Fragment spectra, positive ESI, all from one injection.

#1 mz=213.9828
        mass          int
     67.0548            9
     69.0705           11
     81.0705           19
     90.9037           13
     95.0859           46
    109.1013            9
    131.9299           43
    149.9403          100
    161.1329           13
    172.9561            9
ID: Likely iron adduct ion: FeC6H9N3Cl+. (p = 0.67). Observed at 6.6 min.

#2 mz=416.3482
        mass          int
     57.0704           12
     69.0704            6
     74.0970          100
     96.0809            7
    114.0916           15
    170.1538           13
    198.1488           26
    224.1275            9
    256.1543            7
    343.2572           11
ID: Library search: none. Tentative formulas, best first: C22H46N3O4+, score 0.41. Small ions: 114.0916 C6H12NO+, 96.0809 C6H10N+, 74.0970 C4H12N+, 69.0704 C5H9+, 57.0704 C4H9+. Observed at 6.6 min.

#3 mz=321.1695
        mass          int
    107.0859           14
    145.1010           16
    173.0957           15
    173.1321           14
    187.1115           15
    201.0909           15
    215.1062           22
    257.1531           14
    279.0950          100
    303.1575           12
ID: Likely formula C18H24O5 ([M+H]+, ion C18H25O5+). (p = 0.90). Observed at 6.7 min.
Peak assignments: 201.0909 C13H13O2+; 187.1115 C13H15O+; 173.1321 C13H17+; 173.0957 C12H13O+; 145.1010 C11H13+; 107.0859 C8H11+

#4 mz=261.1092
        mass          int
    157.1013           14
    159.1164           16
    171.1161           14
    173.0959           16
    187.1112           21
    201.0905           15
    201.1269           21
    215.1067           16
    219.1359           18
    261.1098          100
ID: Tentative composition C13H18NaO4+. This scan alone may not settle the call. Observed at 6.7 min.

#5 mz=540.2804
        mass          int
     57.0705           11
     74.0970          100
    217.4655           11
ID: Tentative composition C27H42NO10+. (p = 0.61). Observed at 6.8 min.
Peak assignments: 74.0970 C4H12N+; 57.0705 C4H9+

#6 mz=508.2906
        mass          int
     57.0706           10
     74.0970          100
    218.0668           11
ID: Tentative composition C27H42NO8+. This scan alone may not settle the call. (p = 0.87). Observed at 6.8 min.
Peak assignments: 218.0668 C8H12NO6+; 74.0970 C4H12N+; 57.0706 C4H9+

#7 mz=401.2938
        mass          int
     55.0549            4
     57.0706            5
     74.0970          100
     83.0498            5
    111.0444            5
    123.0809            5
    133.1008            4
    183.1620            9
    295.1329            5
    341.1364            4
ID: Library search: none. No formula scored well. Small ions: 111.0444 C6H7O2+, 74.0970 C4H12N+. Observed at 6.8 min.

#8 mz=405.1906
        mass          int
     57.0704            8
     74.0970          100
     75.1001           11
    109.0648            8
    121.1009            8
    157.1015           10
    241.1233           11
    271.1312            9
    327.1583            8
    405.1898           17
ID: Likely formula C22H28O7 ([M+H]+, ion C22H29O7+). Much of the strong signal is not assigned to this ion. Observed at 6.8 min.

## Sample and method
Source given for the study: environmental samples
Instrument: Q Exactive
Method: LC-MS/MS positive mode, Q Exactive
Material: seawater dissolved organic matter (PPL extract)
Setting: CTD cast seawater
Title: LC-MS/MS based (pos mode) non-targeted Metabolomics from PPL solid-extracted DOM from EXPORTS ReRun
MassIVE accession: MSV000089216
